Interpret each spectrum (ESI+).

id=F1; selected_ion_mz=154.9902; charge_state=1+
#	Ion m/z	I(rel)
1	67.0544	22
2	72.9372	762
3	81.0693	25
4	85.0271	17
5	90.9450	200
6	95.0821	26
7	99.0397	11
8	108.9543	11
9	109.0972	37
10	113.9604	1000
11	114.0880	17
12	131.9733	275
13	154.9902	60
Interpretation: Reads as inorganic or metal-containing ion. (p = 0.80). Elutes at 10.8 min.

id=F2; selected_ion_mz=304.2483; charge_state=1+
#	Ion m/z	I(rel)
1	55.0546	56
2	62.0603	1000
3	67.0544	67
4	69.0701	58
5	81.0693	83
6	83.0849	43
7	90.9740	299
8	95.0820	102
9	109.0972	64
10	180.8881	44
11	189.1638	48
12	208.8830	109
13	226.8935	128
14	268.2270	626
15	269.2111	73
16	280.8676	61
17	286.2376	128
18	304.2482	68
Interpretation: The ion is C16H34NO4+. Another ion of the same compound would help confirm this. Elutes at 10.8 min.

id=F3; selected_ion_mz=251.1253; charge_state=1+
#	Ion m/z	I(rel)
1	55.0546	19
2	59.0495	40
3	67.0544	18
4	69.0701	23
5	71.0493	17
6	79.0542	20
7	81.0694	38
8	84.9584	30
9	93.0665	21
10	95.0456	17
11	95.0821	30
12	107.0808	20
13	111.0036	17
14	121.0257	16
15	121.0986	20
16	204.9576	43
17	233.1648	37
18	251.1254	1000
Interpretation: Fragments with one fitting formula: 107.0808 C3H11N2O2+, 81.0694 C6H9+. Elutes at 10.8 min.

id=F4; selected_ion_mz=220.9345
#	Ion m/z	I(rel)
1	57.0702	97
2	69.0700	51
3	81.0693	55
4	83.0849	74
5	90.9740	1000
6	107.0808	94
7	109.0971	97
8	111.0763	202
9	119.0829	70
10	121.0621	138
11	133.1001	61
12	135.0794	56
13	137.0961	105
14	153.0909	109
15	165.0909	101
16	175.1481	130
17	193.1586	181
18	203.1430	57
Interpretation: No confident match or formula. Elutes at 10.9 min.

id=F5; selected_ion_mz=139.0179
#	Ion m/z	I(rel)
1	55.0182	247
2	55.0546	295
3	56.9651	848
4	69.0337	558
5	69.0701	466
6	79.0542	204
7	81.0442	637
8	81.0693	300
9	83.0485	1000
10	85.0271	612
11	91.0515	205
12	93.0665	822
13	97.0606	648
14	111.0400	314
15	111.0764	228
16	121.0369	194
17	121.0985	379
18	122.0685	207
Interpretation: Not annotated. Elutes at 10.9 min.

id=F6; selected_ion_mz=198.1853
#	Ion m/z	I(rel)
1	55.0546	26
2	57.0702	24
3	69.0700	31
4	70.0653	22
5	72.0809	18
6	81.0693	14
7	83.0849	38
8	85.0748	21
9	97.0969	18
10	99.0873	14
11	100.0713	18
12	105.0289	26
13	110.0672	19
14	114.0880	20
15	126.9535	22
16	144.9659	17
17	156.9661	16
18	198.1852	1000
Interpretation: Ion C12H24NO+, likely [M+H]+ of C12H23NO; structure open. Elutes at 10.9 min.

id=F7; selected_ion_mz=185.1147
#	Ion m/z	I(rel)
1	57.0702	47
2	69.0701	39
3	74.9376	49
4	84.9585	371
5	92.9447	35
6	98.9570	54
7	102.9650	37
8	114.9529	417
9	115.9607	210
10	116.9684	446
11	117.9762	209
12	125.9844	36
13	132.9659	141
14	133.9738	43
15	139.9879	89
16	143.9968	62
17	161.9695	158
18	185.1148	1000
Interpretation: Reads as inorganic or metal-containing ion. A better scan would help confirm this. (p = 0.78). Elutes at 10.9 min.

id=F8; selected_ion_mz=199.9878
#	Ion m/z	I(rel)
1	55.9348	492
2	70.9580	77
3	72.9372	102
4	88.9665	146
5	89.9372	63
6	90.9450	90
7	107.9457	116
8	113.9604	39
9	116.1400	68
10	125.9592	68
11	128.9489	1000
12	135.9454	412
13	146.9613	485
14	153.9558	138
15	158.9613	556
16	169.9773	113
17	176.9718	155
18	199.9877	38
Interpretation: Reads as inorganic or metal-containing ion. (p = 0.80). Elutes at 10.9 min.

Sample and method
Species: Caenorhabditis elegans
MS platform: Q Exactive HF
Preparation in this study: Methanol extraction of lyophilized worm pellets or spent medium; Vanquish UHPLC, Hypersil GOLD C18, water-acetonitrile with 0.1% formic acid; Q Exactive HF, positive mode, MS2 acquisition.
Material: worm body (endo-metabolome)
Method: positive ion mode
Genotype: cest-33 mutant
Study: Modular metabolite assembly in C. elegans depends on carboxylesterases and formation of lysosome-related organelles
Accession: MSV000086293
